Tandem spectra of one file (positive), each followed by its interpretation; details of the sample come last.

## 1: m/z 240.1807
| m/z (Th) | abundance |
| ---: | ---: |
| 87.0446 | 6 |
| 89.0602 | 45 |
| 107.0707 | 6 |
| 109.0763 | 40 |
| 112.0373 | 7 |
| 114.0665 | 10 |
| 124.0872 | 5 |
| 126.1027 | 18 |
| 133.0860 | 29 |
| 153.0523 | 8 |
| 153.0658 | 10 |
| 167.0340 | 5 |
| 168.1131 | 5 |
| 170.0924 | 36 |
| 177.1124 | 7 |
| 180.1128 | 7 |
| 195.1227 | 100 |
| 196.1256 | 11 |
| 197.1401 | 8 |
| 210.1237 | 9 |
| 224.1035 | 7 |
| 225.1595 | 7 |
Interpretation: Losses from the precursor: C2H7N to 195.1227. Likely 3,6,9,12-Tetraoxatetradecan-1-ol, CCOCCOCCOCCOCCO (C10H22O5, [M+NH4]+). Likely class: Organooxygen compounds. A better scan would help confirm this. RT 40 s.
Structure candidates for C10H22O5 [M+NH4]+, most likely first: 3,6,9,12-Tetraoxatetradecan-1-ol, CCOCCOCCOCCOCCO (72%); none of these (28%)

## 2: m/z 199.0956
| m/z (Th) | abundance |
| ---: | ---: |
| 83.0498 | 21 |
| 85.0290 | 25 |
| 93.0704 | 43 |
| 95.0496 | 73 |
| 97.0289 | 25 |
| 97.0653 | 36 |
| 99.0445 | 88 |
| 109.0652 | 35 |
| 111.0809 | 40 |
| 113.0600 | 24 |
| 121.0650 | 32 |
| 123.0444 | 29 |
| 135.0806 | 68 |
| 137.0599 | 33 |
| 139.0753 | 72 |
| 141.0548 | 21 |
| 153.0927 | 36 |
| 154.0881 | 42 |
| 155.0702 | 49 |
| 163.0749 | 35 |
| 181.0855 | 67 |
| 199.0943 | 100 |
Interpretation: Losses from the precursor: H2O to 181.0855, 2 H2O to 163.0749, C2H4O2 to 139.0753, CH2O2 + H2O to 135.0806. By mass alone: 111.0809 C7H11O+, 99.0445 C5H7O2+, 97.0653 C6H9O+, 95.0496 C6H7O+, 93.0704 C7H9+. RT 39 s.

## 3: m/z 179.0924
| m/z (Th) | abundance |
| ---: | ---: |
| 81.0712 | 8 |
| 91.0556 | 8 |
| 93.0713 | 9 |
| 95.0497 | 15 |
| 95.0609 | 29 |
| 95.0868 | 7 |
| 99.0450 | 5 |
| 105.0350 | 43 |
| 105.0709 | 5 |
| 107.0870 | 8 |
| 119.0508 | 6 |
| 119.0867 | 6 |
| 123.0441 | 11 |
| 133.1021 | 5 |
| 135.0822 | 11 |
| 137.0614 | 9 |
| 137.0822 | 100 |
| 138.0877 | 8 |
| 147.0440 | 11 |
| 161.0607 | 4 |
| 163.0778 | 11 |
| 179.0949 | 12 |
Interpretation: Losses from the precursor: C2H2O to 137.0822. Tentative composition C8H11N4O+. A better scan would help confirm this. RT 26 s.

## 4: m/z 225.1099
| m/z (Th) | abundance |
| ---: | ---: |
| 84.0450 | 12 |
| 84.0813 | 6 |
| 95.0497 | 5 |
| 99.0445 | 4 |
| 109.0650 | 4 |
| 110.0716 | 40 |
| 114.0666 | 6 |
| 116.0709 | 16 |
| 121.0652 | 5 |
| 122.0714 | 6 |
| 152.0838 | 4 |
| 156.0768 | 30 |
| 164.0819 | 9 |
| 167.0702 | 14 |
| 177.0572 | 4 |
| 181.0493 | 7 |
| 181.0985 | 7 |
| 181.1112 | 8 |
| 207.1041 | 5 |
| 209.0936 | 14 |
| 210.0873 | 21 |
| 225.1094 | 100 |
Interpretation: By mass alone: 156.0768 C6H10N3O2+, 122.0714 C6H8N3+, 116.0709 C5H10NO2+, 99.0445 C5H7O2+, 84.0813 C5H10N+. RT 42 s.

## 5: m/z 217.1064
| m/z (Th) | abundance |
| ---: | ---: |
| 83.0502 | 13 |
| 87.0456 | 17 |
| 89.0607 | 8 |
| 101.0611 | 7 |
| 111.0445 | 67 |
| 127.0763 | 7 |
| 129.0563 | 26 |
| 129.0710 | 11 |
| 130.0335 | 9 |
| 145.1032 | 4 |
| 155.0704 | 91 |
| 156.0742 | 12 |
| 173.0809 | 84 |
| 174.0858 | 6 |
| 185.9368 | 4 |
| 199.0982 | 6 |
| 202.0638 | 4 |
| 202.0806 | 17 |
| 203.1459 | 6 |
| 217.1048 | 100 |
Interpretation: Candidate ion formulas, none certain: C10H17O5+ (score 0.82, explains 43%). The first would be C10H16O5 as [M+H]+. Assuming C10H17O5+: main product ions: 173.0809 C8H13O4+, 155.0704 C8H11O3+, 111.0445 C6H7O2+. RT 27 s.

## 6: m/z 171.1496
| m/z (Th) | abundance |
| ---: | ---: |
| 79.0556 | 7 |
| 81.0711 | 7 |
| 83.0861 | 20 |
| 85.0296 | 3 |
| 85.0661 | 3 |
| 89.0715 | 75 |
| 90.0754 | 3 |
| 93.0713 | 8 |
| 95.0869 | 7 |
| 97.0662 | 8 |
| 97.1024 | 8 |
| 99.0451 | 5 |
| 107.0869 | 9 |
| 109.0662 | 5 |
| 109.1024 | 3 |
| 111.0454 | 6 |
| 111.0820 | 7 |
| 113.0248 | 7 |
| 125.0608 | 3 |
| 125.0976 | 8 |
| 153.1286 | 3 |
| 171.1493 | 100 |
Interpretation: Fragments: 89.0715 C3H9N2O+, 83.0861 C6H11+. C9H19N2O+; most likely C9H18N2O as [M+H]+. No structure assigned. RT 31 s.
Structure candidates for C9H18N2O [M+H]+, most likely first: 3-Cyclohexyl-1,1-dimethylurea, CN(C)C(=O)NC1CCCCC1 (24%); 1-Cyclohexyl-3-ethylurea, CCNC(=O)NC1CCCCC1 (5%); none of these (71%)

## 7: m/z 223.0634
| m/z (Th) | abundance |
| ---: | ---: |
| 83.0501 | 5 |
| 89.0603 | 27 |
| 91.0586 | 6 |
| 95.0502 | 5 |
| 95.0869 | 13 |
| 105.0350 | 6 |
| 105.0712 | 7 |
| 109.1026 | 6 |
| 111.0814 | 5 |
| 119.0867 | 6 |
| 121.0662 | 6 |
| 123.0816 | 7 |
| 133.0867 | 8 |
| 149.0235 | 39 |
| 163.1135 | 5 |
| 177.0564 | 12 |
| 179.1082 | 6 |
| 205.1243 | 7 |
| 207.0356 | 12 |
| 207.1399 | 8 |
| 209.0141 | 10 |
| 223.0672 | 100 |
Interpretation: Likely inorganic or metal-containing ion. A better scan would help confirm this. RT 30 s.

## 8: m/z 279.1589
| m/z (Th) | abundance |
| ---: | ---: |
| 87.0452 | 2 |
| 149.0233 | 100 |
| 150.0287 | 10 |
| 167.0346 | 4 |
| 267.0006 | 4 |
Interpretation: [M+H]+ of C16H22O4; best candidate, uncertain: MEHP, CCCCC(CC)COC(=O)c1ccccc1C(=O)O. Likely class: Benzene and substituted derivatives. RT 26 s.
Structure candidates for C16H22O4 [M+H]+, most likely first: MEHP, CCCCC(CC)COC(=O)c1ccccc1C(=O)O (64%); Octyl hydrogen phthalate, CCCCCCCCOC(=O)c1ccccc1C(=O)O (4%); none of these (32%)

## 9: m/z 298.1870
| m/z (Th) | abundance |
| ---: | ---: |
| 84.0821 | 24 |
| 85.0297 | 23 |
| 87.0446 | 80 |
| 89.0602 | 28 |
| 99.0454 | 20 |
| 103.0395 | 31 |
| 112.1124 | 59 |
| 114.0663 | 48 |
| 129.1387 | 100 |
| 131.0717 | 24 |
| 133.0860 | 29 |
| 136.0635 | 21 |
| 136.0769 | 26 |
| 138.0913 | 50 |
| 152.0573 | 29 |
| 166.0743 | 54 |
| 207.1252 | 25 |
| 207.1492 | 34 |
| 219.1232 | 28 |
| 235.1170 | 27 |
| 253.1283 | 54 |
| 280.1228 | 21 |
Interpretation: Losses from the precursor: C3H9NO2 to 207.1252. Ion formula C12H28NO7+; adduct and structure open. A better scan would help confirm this. RT 44 s.

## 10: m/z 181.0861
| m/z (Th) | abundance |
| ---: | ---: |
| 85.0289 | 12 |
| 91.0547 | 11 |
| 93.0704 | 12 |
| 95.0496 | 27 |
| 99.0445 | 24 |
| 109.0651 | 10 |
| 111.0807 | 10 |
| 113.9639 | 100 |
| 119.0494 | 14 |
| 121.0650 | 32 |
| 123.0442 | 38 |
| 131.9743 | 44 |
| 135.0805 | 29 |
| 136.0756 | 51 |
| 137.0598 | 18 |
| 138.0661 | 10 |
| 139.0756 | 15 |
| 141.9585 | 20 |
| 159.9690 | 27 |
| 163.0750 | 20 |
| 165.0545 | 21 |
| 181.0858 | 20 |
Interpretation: Losses from the precursor: H2O to 163.0750, C2H2O to 139.0756, CH2O2 to 135.0805, C2H4O2 to 121.0650. Fragments: 135.0805 C9H11O+, 123.0442 C7H7O2+, 121.0650 C8H9O+, 95.0496 C6H7O+. Tentative composition C10H13O3+. RT 42 s.

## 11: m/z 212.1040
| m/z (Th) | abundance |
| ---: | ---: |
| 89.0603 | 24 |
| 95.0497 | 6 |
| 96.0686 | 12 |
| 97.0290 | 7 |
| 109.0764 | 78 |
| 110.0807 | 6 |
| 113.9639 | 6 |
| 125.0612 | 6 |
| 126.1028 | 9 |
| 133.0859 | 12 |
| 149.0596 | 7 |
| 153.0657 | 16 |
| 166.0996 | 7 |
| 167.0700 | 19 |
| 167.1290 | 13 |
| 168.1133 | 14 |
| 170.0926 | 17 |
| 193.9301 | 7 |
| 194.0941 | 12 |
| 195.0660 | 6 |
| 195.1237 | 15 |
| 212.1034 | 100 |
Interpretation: Losses from the precursor: H2O to 194.0941, C2H2O to 170.0926, C3H2O3 to 126.1028. Fragment formulas: 109.0764 C6H9N2+, 89.0603 C4H9O2+. Tentative composition C9H14N3O3+. RT 37 s.
Structure candidates for C9H13N3O3 [M+H]+, most likely first: N-Acetyl-3-methylhistidine, CC(=O)NC(Cc1cncn1C)C(=O)O (22%); none of these (78%)

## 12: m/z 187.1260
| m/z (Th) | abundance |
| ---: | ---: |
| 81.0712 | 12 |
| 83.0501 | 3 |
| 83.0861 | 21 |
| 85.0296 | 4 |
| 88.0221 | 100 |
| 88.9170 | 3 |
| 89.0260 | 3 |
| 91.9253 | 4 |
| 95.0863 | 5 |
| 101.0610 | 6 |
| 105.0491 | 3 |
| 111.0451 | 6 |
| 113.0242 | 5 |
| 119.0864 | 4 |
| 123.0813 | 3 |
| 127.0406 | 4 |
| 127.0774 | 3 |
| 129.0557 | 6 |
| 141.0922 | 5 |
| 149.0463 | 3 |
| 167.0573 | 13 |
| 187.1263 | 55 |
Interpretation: Likely 3-cyclohexyl-1,1-dimethylthiourea, CN(C)C(=S)NC1CCCCC1 (C9H18N2S, [M+H]+). A better scan would help confirm this. RT 28 s.
Structure candidates for C9H18N2S [M+H]+, most likely first: 3-cyclohexyl-1,1-dimethylthiourea, CN(C)C(=S)NC1CCCCC1 (71%); none of these (29%)

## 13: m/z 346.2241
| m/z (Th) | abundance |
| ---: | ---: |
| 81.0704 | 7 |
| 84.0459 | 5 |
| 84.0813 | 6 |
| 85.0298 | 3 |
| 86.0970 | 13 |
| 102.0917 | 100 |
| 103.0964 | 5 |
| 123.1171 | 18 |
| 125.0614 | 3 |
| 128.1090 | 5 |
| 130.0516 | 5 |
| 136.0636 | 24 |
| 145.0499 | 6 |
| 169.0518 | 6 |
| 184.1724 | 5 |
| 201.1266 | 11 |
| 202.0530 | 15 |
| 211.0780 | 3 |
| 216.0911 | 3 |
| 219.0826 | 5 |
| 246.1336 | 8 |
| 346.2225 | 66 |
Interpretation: C17H32NO6+; most likely C17H31NO6 as [M+H]+. No structure assigned. A better scan would help confirm this. RT 42 s.
Structure candidates for C17H31NO6 [M+H]+, most likely first: CC1(C)CC(O)CC(C)(C)N1CCOC(=O)CCC(=O)OCCO (in silico) (13%); COC(=O)CC(OCCN1C(C)(C)CC(O)CC1(C)C)C(=O)OC (4%); none of these (83%)

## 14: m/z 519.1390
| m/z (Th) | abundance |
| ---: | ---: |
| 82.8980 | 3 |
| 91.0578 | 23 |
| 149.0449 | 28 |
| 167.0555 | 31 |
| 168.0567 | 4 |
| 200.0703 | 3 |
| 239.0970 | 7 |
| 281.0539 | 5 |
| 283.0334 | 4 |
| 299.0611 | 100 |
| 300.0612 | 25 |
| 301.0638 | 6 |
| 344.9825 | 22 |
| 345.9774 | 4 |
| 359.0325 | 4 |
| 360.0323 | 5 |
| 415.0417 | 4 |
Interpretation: Likely siloxane background ion. RT 28 s.

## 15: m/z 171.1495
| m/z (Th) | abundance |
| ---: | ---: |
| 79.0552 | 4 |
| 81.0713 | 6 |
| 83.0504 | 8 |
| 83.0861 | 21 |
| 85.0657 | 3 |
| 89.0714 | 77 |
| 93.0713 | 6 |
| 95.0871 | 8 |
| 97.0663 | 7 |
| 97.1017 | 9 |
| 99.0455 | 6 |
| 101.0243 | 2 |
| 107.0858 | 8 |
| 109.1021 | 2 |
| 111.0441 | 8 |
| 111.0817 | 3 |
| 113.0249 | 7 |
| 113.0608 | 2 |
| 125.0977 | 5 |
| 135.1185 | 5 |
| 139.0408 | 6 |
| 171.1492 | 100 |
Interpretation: Main product ions: 89.0714 C3H9N2O+, 83.0861 C6H11+. C9H19N2O+; most likely C9H18N2O as [M+H]+. No structure assigned. RT 25 s.
Structure candidates for C9H18N2O [M+H]+, most likely first: 3-Cyclohexyl-1,1-dimethylurea, CN(C)C(=O)NC1CCCCC1 (25%); 1-Cyclohexyl-3-ethylurea, CCNC(=O)NC1CCCCC1 (5%); none of these (70%)

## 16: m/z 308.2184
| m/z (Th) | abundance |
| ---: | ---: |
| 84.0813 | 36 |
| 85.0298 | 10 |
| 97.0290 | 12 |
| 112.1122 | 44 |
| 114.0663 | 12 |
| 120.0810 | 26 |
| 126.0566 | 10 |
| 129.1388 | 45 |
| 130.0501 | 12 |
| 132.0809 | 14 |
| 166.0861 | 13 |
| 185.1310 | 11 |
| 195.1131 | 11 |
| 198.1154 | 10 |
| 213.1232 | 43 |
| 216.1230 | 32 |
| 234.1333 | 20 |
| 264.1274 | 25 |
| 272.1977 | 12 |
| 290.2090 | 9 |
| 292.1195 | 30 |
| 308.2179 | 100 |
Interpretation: Losses from the precursor: H2O to 290.2090, 2 H2O to 272.1977. Tentative composition C13H30N3O5+. This spectrum alone may not be enough to confirm it. RT 41 s.

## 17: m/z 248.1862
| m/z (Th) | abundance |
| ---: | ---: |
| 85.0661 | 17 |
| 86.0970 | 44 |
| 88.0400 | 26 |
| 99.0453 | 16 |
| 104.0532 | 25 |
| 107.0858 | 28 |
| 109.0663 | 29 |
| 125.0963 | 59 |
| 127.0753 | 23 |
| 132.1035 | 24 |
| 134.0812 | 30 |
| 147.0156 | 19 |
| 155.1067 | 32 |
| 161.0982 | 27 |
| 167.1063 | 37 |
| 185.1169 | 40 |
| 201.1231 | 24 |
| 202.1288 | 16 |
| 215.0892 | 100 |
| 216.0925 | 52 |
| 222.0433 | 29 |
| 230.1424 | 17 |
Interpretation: Tentative composition C12H26NO4+. A better scan would help confirm this. RT 43 s.

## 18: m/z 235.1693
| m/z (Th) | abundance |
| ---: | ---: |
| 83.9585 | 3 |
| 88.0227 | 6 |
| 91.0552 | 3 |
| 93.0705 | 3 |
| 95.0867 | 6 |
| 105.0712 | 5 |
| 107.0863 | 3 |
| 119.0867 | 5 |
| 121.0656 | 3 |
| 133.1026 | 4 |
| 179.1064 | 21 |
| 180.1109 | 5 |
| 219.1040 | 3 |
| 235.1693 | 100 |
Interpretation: Losses from the precursor: C4H8 to 179.1064. Peaks explained: 179.1064 C11H15O2+, 121.0656 C8H9O+, 107.0863 C8H11+, 93.0705 C7H9+, 91.0552 C7H7+. Likely 3,5-Ditert-butyl-4-hydroxybenzaldehyde, CC(C)(C)c1cc(C=O)cc(C(C)(C)C)c1O (C15H22O2, [M+H]+). RT 28 s.

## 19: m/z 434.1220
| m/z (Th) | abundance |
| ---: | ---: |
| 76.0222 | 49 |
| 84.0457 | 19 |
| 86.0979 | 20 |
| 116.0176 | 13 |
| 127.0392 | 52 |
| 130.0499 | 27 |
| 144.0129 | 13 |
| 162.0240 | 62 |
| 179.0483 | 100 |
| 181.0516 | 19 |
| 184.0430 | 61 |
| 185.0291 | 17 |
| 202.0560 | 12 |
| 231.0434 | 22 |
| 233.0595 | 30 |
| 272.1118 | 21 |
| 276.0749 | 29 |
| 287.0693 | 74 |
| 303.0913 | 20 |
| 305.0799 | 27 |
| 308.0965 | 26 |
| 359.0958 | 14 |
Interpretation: Losses from the precursor: C5H7NO3 to 305.0799, C8H13NO5 to 231.0434. C16H24N3O9S+; most likely C16H23N3O9S as [M+H]+. No structure assigned. Likely class: Carboxylic acids and derivatives. RT 41 s.

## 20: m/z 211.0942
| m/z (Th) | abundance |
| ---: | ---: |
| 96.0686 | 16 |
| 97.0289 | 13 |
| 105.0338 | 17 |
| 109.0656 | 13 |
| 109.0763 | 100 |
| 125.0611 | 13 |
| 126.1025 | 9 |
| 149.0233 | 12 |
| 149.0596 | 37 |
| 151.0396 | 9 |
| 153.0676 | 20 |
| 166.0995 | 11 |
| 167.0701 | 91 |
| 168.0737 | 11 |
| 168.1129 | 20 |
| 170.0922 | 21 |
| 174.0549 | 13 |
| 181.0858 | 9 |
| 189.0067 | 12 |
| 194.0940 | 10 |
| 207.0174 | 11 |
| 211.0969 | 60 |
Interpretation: By mass alone: 170.0922 C7H12N3O2+, 109.0763 C6H9N2+. RT 44 s.

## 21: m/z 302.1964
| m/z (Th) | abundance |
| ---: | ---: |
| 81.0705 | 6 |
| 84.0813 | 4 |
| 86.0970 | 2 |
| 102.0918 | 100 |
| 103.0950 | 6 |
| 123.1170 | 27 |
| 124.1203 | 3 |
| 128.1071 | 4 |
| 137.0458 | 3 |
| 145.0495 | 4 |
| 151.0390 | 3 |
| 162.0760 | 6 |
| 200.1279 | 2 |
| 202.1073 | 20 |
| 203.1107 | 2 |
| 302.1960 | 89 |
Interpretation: Assigned ions: 202.1073 C9H16NO4+, 123.1170 C9H15+, 102.0918 C5H12NO+, 81.0705 C6H9+. [M+H]+ of C15H27NO5; a weak lead is CC1(C)CC(OC(=O)CCC(=O)O)CC(C)(C)N1CCO or something close to it. RT 34 s.
Structure candidates for C15H27NO5 [M+H]+, most likely first: CC1(C)CC(O)CC(C)(C)N1CCOC(=O)CCC(=O)O (30%); CC1(C)CC(OC(=O)CCC(=O)O)CC(C)(C)N1CCO (30%); none of these (40%)

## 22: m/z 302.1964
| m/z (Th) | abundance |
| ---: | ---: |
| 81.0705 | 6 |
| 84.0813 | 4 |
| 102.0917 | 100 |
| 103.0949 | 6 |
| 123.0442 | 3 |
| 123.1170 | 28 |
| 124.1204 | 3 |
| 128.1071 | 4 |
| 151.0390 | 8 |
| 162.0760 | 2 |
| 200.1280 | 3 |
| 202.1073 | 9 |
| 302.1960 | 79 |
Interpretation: Main product ions: 202.1073 C9H16NO4+, 151.0390 C8H7O3+, 123.1170 C9H15+, 102.0917 C5H12NO+, 84.0813 C5H10N+, 81.0705 C6H9+. [M+H]+ of C15H27NO5; best candidate, uncertain: CC1(C)CC(OC(=O)CCC(=O)O)CC(C)(C)N1CCO. RT 40 s.
Structure candidates for C15H27NO5 [M+H]+, most likely first: CC1(C)CC(OC(=O)CCC(=O)O)CC(C)(C)N1CCO (64%); CC1(C)CC(O)CC(C)(C)N1CCOC(=O)CCC(=O)O (5%); CCON1C(C)(C)CC(OC(=O)CCC(=O)O)CC1(C)C (4%); CC(O)N1C(C)(C)CC(OC(=O)CCC(=O)O)CC1(C)C (3%); none of these (24%)

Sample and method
Listed for the study as a whole: Homo sapiens, environmental samples
MS platform: Orbitrap (Q-Exactive)
Preparation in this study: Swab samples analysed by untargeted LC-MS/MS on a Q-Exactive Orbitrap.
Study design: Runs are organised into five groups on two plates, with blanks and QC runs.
Material: swab
Accession: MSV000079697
